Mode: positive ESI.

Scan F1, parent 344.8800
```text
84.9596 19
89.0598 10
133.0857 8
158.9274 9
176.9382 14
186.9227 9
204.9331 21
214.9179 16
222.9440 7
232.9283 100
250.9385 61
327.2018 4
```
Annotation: Reads as inorganic or metal-containing ion. (p = 0.80). Retention 3.5 min.

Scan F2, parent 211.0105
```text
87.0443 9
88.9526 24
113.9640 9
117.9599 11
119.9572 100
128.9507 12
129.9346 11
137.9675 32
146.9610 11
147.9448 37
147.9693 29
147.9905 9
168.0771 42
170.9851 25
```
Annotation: Reads as inorganic or metal-containing ion. (p = 0.80). Retention 3.3 min.

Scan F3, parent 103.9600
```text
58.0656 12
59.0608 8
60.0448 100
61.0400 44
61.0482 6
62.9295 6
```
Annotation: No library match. Formula: undetermined. Retention 2.2 min.

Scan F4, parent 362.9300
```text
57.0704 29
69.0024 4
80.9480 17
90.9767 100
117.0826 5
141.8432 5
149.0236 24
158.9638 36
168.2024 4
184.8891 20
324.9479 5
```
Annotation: Reads as inorganic or metal-containing ion. (p = 0.80). Retention 3.0 min.

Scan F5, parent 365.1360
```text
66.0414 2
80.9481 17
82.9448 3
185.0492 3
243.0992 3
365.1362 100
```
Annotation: Composition C20H22NaO5+; not identified further. Another ion of the same compound would help confirm this. Retention 2.3 min.

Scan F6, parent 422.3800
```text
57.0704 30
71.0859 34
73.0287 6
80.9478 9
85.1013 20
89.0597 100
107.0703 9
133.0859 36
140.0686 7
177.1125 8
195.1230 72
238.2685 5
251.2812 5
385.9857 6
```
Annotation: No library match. Formula: undetermined. Fragments with one fitting formula: 133.0859 C6H13O3+, 107.0703 C4H11O3+, 89.0597 C4H9O2+, 85.1013 C6H13+, 73.0287 C3H5O2+, 71.0859 C5H11+, 57.0704 C4H9+. Often a marker: 133.0859 (polyethylene glycol unit), 89.0597 (polyethylene glycol unit); isomers are possible. Retention 2.8 min.

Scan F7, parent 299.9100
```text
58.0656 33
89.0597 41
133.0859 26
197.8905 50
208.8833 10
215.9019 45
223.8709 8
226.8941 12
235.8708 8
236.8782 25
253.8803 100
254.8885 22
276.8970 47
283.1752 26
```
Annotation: Reads as inorganic or metal-containing ion. (p = 0.80). Retention 3.4 min.

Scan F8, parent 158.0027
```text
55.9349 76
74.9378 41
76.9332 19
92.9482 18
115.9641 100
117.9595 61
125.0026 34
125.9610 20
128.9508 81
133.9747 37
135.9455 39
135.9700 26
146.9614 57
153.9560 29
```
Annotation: Reads as inorganic or metal-containing ion. (p = 0.80). Retention 3.4 min.

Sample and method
MS platform: Q Exactive
Run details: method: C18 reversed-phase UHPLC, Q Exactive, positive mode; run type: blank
Project: EMP 500 Metabolomics
Tags: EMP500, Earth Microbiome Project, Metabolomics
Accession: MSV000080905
